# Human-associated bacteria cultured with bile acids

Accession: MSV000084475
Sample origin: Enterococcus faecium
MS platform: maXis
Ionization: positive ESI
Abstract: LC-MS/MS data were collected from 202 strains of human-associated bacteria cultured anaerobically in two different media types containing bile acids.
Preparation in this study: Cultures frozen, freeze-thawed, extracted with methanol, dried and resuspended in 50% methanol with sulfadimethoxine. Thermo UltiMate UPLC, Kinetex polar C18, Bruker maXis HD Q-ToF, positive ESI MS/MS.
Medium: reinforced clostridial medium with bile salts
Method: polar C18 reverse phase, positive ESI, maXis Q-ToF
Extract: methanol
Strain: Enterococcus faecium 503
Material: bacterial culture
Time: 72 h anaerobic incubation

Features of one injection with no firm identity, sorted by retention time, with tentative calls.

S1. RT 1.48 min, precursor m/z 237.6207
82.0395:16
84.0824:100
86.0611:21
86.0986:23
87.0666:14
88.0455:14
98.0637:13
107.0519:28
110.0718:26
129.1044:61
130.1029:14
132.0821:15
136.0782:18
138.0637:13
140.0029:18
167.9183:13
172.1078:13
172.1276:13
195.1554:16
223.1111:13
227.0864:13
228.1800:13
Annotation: No annotation.

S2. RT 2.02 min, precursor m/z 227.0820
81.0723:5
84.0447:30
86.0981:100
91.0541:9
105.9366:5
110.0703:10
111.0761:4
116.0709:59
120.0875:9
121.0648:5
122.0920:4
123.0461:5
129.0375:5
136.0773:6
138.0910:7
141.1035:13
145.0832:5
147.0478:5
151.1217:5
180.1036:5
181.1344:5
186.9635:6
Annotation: Small ions: 91.0541 C7H7+.

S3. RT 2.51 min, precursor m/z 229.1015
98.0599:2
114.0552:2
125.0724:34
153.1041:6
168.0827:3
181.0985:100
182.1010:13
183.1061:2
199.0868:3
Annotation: Precursor loses CH4S to 181.0985. Tentative composition C10H17N2O2S+. This spectrum alone may not be enough to confirm it.

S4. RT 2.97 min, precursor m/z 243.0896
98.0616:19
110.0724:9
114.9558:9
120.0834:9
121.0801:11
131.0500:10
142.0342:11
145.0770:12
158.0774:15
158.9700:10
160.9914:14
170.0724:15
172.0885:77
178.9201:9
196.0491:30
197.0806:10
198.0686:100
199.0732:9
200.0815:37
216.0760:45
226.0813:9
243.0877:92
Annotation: Precursor loses CH3NO to 198.0686.
